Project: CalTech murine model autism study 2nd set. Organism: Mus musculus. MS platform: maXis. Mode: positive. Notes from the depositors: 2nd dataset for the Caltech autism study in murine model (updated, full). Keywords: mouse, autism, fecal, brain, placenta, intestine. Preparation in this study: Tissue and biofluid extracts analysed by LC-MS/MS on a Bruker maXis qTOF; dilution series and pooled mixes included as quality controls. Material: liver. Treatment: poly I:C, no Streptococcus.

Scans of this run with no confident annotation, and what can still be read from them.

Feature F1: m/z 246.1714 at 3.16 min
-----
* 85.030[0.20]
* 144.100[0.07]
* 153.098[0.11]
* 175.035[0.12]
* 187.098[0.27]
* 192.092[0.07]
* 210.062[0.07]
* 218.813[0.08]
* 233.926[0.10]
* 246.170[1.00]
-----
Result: Best ion formula, uncertain: C12H24NO4+.

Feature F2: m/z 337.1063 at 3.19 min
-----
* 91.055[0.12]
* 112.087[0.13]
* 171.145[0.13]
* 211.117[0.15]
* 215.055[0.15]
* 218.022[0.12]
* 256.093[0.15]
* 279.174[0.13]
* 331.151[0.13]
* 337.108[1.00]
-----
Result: The ion is C18H18NaO5+. Another ion of the same compound would help confirm this. Some main peaks are unassigned, so the spectrum may be mixed.

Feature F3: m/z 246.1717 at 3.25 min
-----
* 85.029[0.21] C4H5O2+ loss of C8H19NO2
* 111.060[0.04]
* 187.100[0.04]
* 188.097[0.02]
* 193.013[0.02]
* 206.104[0.02]
* 214.009[0.02]
* 218.076[0.02]
* 224.066[0.04]
* 246.170[1.00] precursor
-----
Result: Best ion formula, uncertain: C12H24NO4+. Estimated probability 0.68.

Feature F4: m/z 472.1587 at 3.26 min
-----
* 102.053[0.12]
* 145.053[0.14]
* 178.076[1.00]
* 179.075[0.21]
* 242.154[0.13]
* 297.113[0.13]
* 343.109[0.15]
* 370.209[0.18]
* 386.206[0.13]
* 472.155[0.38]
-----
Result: Best ion formula, uncertain: C20H22N7O7+. Some main peaks are unassigned, so the spectrum may be mixed.

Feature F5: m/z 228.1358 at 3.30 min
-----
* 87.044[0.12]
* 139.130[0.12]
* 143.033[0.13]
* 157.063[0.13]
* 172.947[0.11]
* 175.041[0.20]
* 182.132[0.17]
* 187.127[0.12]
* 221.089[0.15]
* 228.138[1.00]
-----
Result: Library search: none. Formula: undetermined. By mass alone: 87.044 C4H7O2+.

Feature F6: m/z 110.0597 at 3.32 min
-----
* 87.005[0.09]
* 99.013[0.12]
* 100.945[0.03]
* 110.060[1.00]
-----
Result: Best ion formula, uncertain: C6H8NO+.

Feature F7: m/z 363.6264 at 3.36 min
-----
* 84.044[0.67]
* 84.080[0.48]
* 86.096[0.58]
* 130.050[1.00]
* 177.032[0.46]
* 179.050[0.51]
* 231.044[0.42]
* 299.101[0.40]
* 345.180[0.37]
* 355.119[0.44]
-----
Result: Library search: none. Formula: undetermined. By mass alone: 86.096 C5H12N+, 84.080 C5H10N+.

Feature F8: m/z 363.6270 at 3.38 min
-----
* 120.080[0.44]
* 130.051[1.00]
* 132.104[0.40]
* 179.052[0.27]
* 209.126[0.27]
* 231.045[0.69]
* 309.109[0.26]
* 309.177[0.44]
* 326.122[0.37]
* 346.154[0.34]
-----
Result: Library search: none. Formula: undetermined. By mass alone: 130.051 C5H8NO3+.

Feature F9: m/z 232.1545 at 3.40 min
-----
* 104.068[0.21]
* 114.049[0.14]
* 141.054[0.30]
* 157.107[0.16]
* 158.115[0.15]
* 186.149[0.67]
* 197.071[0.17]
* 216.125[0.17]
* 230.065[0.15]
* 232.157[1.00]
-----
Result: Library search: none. Formula: undetermined. Mass differences fit CH2O2 to 186.149.

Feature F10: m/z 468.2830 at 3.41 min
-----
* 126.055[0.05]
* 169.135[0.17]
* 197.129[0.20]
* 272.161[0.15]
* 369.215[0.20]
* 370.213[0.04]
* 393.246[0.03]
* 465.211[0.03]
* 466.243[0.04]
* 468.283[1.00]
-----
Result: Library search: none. Formula: undetermined.

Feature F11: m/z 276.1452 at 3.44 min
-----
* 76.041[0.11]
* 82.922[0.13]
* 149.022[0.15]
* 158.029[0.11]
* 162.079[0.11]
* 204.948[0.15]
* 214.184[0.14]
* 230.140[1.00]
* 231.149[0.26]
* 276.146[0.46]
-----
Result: Best ion formula, uncertain: C12H22NO6+.

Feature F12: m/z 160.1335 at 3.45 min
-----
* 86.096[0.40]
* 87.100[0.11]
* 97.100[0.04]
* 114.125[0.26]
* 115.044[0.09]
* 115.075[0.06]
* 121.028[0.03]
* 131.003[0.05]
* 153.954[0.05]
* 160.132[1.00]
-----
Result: The ion is C8H18NO2+. A better scan would help confirm this.

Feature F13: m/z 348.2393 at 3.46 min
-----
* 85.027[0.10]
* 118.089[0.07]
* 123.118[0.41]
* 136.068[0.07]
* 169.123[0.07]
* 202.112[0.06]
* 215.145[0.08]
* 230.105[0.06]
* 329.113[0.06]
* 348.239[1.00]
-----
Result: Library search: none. Formula: undetermined. By mass alone: 123.118 C9H15+.

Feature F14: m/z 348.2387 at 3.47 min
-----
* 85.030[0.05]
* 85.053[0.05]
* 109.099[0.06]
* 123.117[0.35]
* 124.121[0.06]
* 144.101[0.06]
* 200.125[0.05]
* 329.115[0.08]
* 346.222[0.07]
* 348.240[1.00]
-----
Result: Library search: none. Tentative formulas, best first: C17H34NO6+, score 0.18. By mass alone: 123.117 C9H15+.

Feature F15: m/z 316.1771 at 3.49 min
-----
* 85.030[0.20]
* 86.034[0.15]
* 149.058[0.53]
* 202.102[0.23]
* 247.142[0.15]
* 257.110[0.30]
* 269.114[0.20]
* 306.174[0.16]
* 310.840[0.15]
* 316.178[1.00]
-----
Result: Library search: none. Formula: undetermined. By mass alone: 85.030 C4H5O2+.

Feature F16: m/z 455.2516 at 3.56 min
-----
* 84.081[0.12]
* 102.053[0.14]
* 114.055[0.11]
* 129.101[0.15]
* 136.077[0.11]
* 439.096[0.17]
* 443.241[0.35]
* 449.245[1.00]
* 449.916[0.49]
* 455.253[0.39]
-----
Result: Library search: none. Formula: undetermined. By mass alone: 114.055 C5H8NO2+, 84.081 C5H10N+.

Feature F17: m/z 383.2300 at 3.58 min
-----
* 127.088[0.41]
* 136.063[0.09] C7H8N2O+•
* 155.082[0.52] C7H11N2O2+
* 229.154[0.08] C11H21N2O3+ loss of C7H10N2O2
* 230.159[0.10]
* 252.135[0.11] C12H18N3O3+ loss of C6H13NO2
* 365.208[0.09]
* 381.109[0.07]
* 381.187[0.06]
* 383.232[1.00] precursor
-----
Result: Best ion formula, uncertain: C18H31N4O5+. Estimated probability 0.58.
Structure candidates for C18H30N4O5 [M+H]+, most likely first: CC(C)CC(NC(=O)C1CCCN1C(=O)C1CCCN1C(=O)CN)C(=O)O (in silico), p=0.05; CCC(C)C(NC(=O)C1CCCN1C(=O)CN)C(=O)N1CCCC1C(=O)O, p=0.05; CCC(C)C(NC(=O)C1CCCN1C(=O)C1CCCN1C(=O)CN)C(=O)O (in silico), p=0.04; not listed, p=0.86

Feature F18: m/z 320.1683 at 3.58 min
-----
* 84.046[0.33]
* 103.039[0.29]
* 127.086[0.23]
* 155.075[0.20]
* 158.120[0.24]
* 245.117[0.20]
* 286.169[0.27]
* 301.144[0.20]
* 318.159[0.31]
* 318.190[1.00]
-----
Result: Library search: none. Formula: undetermined. By mass alone: 103.039 C4H7O3+.

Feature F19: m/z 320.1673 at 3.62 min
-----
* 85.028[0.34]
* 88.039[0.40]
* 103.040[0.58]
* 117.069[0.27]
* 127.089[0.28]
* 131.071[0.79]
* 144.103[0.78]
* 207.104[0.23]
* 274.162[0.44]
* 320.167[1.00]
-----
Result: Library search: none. Formula: undetermined. Mass differences fit CH2O2 to 274.162. By mass alone: 103.040 C4H7O3+, 88.039 C3H6NO2+, 85.028 C4H5O2+.

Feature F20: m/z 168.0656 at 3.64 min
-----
* 84.959[0.06]
* 94.064[0.24]
* 95.071[0.08]
* 119.001[0.06]
* 122.061[0.17] C7H8NO+ loss of CH2O2
* 140.071[1.00] C7H10NO2+ loss of CO
* 141.074[0.05]
* 150.054[0.07]
* 162.011[0.10]
* 168.067[0.45] precursor
-----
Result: C8H10NO3+; most likely C8H9NO3 as [M+H]+. No structure assigned. A better scan would help confirm this. Estimated probability 0.92.

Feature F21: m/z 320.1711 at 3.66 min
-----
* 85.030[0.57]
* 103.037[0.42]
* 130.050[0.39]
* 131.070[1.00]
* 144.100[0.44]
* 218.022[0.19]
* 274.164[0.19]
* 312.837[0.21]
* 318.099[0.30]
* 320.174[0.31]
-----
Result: Best ion formula, uncertain: C14H26NO7+. Some main peaks are unassigned, so the spectrum may be mixed.

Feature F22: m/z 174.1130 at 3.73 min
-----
* 86.096[0.41] C5H12N+ loss of C3H4O3
* 114.058[0.14]
* 128.077[0.10]
* 128.107[1.00] C7H14NO+ loss of CH2O2
* 132.101[0.67] C6H14NO2+ loss of C2H2O
* 139.020[0.10]
* 150.016[0.29]
* 156.105[0.21]
* 165.009[0.11]
* 174.111[0.31]
-----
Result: C8H16NO3+; most likely C8H15NO3 as [M+H]+. No structure assigned. A better scan would help confirm this. Estimated probability 0.93.
Structure candidates for C8H15NO3 [M+H]+, most likely first: N-acetyl-l-leucine, CC(=O)NC(CC(C)C)C(=O)O, p=0.17; N-Acetyl-allo-isoleucine, CCC(C)C(NC(C)=O)C(=O)O, p=0.11; N-acetyl-d-norleucine, CCCCC(NC(C)=O)C(=O)O, p=0.09; not listed, p=0.63

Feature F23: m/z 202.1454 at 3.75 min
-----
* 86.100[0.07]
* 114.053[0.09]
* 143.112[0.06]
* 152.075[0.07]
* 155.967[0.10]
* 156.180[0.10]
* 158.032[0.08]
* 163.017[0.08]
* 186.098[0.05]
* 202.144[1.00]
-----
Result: Best ion formula, uncertain: C10H20NO3+. A better scan would help confirm this.

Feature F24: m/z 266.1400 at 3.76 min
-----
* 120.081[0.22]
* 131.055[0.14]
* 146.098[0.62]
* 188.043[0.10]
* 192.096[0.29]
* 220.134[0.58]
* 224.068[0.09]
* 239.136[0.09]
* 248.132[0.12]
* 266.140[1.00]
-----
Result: Best ion formula, uncertain: C14H20NO4+.

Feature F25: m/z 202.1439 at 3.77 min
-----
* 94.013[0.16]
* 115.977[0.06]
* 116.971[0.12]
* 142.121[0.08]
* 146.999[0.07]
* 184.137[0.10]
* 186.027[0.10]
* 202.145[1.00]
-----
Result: Best ion formula, uncertain: C10H20NO3+.

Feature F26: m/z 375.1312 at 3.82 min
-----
* 86.097[0.04] C5H12N+
* 172.089[0.13] C12H12O+•
* 198.066[0.05] C11H8N3O+ loss of C6H11NO5
* 214.105[0.04]
* 216.075[0.04]
* 243.089[0.44] C12H11N4O2+ loss of C5H8O4
* 285.097[0.04] C14H13N4O3+ loss of C3H6O3
* 285.117[0.04]
* 357.119[0.14] C17H17N4O5+ loss of H2O
* 375.131[1.00] precursor
-----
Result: C17H19N4O6+; most likely C17H18N4O6 as [M+H]+. No structure assigned. Estimated probability 0.84.
Structure candidates for C17H18N4O6 [M+H]+, most likely first: Vitamin B2 aldehyde, Cc1cc2nc3c(=O)[nH]c(=O)nc-3n(CC(O)C(O)C(O)C=O)c2cc1C, p=0.21; Cc1cc2nc3c(=O)[nH]c(=O)nc-3n(CC3OC(O)C(O)C3O)c2cc1C, p=0.07; Cc1cc2nc3c(=O)[nH]c(=O)nc-3n(CC(O)C(O)C(=O)CO)c2cc1C, p=0.03; Cc1cc2nc3c(=O)[nH]c(=O)nc-3n(CC(=O)C(O)C(O)CO)c2cc1C (in silico), p=0.03; not listed, p=0.66

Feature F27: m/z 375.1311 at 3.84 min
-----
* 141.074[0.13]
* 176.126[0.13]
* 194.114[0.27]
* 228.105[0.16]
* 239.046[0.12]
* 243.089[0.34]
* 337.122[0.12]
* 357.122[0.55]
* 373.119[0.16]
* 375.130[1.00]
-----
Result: Best ion formula, uncertain: C17H19N4O6+. A better scan would help confirm this.

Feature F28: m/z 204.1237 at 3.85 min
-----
* 86.096[0.22] C5H12N+ loss of C4H6O4
* 132.105[0.12]
* 153.087[0.02]
* 158.118[1.00] C8H16NO2+ loss of CH2O2
* 159.119[0.07]
* 180.987[0.02]
* 186.113[0.12] C9H16NO3+ loss of H2O
* 187.112[0.02]
* 204.126[0.26] precursor
-----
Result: The ion is C9H18NO4+. A better scan would help confirm this. Estimated probability 0.97.

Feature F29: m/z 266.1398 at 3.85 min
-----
* 108.044[0.15] C6H6NO+ loss of C8H14O3
* 119.073[0.27] C8H9N+•
* 146.098[0.94] C10H12N+ loss of C4H8O4
* 147.102[0.20]
* 192.101[0.58] C11H14NO2+ loss of C3H6O2
* 193.111[0.18] C11H15NO2+•
* 220.136[1.00]
* 221.133[0.32]
* 226.105[0.18]
* 266.138[0.99] precursor
-----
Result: The ion is C14H20NO4+. Estimated probability 0.93.

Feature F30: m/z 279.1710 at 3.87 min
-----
* 86.096[0.56] C5H12N+ loss of C10H11NO3
* 120.081[1.00] C8H10N+ loss of C7H13NO3
* 132.108[0.11]
* 163.054[0.09]
* 164.983[0.09]
* 166.082[0.09]
* 232.055[0.09]
* 251.100[0.10]
* 262.069[0.12]
* 279.171[0.64] precursor
-----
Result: [M+H]+ of C15H22N2O3; a weak lead is H-Leu-Phe-OH, CC(C)CC(N)C(=O)NC(Cc1ccccc1)C(=O)O or something close to it. Estimated probability 0.58.
Structure candidates for C15H22N2O3 [M+H]+, most likely first: H-Leu-Phe-OH, CC(C)CC(N)C(=O)NC(Cc1ccccc1)C(=O)O, p=0.15; not listed, p=0.85
